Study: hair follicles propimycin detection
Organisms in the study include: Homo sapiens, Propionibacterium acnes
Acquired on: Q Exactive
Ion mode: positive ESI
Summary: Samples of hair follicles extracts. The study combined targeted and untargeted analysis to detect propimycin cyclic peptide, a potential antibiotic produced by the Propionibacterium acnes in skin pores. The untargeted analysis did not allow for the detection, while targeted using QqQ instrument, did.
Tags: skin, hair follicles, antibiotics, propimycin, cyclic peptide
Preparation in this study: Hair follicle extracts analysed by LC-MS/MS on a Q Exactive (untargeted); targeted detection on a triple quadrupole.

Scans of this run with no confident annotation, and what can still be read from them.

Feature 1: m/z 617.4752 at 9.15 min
81.071|5 [C6H9+], 95.086|4 [C7H11+], 109.102|3
112.087|8, 305.208|5 [C17H30NaO3+], 307.229|5
319.224|19 [C18H32NaO3+], 320.227|5, 375.258|5
617.476|100 [C36H66NaO6+ precursor]
-> Best ion formula, uncertain: C36H66NaO6+.

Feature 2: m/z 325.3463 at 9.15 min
81.070|22 [C6H9+], 83.086|81 [C6H11+], 85.101|46 [C6H13+]
95.086|28 [C7H11+], 97.101|100 [C7H13+], 109.101|20 [C8H13+]
111.117|51 [C8H15+], 123.117|12, 125.133|13 [C9H17+]
285.278|48
-> Tentatively the lipid FOH 22:1 (C22H44O, [M+H]+). Confidence 0.53.

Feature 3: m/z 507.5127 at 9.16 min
81.070|30 [C6H9+], 83.086|77 [C6H11+], 85.101|35 [C6H13+]
95.086|38 [C7H11+], 97.101|100 [C7H13+], 109.101|24 [C8H13+]
111.117|54 [C8H15+], 125.132|23 [C9H17+], 135.117|25
229.216|62 [C14H29O2+]
-> Best ion formula, uncertain: C34H67O2+. A better scan would help confirm this. Confidence 0.70.

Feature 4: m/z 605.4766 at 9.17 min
85.102|3 [C6H13+], 95.087|4 [C7H11+], 97.102|3
109.102|3, 285.247|3, 293.208|7 [C16H30NaO3+]
307.224|6 [C17H32NaO3+], 321.240|17 [C18H34NaO3+], 377.271|3
605.475|100 [C35H66NaO6+ precursor]
-> Best ion formula, uncertain: C35H66NaO6+.

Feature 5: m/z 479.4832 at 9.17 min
81.070|88 [C6H9+], 83.086|97 [C6H11+], 85.101|86 [C6H13+]
95.086|100 [C7H11+], 97.101|93 [C7H13+], 109.101|70 [C8H13+]
121.101|87, 135.117|100, 149.134|56
447.348|58
-> C32H63O2+; most likely C32H62O2 as [M+H]+. No structure assigned. Confidence 0.79.
Structure candidates for C32H62O2 [M+H]+, most likely first: 1-O-hexadecyl (9Z)-hexadecenoate, CCCCCCC=CCCCCCCCC(=O)OCCCCCCCCCCCCCCCC (0.30) | 13-methylpentadecyl (Z)-hexadec-9-enoate, CCCCCCC=CCCCCCCCC(=O)OCCCCCCCCCCCCC(C)CC (0.05) | something else (0.65)

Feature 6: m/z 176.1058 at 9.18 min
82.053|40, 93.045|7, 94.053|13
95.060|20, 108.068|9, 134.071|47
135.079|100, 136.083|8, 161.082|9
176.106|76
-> Best ion formula, uncertain: C11H14NO+. The call may need more than this one scan.

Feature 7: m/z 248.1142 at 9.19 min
81.070|30 [C6H9+], 83.086|12 [C6H11+], 95.086|43 [C7H11+]
97.101|17, 109.101|33 [C8H13+], 123.117|13
137.082|57 [C6H9N4+], 161.082|100 [C8H9N4+], 179.093|75 [C8H11N4O+]
220.119|27 [C10H14N5O+]
-> Best ion formula, uncertain: C11H14N5O2+. Confidence 0.61.

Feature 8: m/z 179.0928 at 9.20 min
95.060|23 [C5H7N2+], 110.071|12 [C5H8N3+], 120.056|6 [C6H6N3+]
133.065|6, 136.087|11 [C7H10N3+], 137.082|100 [C6H9N4+]
138.086|8, 138.102|7, 161.060|25
179.093|18 [C8H11N4O+ precursor]
-> C8H11N4O+; most likely C8H10N4O as [M+H]+. No structure assigned. Confidence 0.82.
